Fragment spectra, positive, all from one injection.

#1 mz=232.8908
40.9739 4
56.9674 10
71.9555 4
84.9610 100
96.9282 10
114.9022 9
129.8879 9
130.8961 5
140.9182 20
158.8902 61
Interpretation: Reads as inorganic or metal-containing ion. RT 849 s.

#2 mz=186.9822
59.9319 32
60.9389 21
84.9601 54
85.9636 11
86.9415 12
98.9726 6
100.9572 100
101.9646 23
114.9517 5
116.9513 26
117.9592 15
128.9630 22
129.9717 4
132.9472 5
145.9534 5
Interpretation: Reads as inorganic or metal-containing ion. RT 850 s.

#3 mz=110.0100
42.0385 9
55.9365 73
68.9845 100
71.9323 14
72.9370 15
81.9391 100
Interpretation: Reads as inorganic or metal-containing ion. RT 851 s.

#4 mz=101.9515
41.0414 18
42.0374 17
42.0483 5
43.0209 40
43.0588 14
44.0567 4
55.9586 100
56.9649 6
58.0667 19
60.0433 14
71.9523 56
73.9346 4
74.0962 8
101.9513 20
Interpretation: No confident match or formula. RT 851 s.

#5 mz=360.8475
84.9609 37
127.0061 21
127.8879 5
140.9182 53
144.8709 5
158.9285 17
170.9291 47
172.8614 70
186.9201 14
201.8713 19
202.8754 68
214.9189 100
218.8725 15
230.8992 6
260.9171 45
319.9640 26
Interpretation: Reads as inorganic or metal-containing ion. RT 853 s.

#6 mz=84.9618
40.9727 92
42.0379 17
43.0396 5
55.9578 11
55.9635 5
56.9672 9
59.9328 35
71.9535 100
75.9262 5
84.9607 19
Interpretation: Reads as inorganic or metal-containing ion. RT 855 s.

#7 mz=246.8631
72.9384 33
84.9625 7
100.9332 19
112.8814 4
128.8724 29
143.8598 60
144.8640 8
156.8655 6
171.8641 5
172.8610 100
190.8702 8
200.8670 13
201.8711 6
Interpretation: Reads as inorganic or metal-containing ion. RT 855 s.

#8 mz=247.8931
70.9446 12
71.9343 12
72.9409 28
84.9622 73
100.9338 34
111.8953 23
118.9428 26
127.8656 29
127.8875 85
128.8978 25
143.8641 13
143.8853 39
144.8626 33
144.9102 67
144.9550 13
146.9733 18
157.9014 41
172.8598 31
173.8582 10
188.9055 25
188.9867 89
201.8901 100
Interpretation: Reads as inorganic or metal-containing ion. RT 858 s.

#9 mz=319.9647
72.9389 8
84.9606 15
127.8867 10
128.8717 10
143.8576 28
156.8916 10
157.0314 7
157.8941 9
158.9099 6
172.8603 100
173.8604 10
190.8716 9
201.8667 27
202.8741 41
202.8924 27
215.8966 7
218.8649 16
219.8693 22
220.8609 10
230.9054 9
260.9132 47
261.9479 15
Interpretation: Reads as inorganic or metal-containing ion. This scan alone may not settle the call. RT 859 s.

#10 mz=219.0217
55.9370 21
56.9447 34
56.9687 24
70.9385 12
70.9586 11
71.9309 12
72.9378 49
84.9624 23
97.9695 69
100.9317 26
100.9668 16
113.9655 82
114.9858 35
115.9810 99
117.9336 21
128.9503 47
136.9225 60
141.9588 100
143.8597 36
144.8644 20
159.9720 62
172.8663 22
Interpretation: Reads as inorganic or metal-containing ion. RT 859 s.

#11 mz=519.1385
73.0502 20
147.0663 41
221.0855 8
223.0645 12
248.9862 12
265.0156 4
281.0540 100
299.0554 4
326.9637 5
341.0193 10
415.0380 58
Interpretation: Reads as siloxane background ion. RT 862 s.

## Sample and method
Source given for the study: unidentified soil organisms
MS platform: TripleTOF 5600
Run details: material: soil; method: positive mode, TripleTOF 5600
Dataset: Nitrogen deposition soil samples
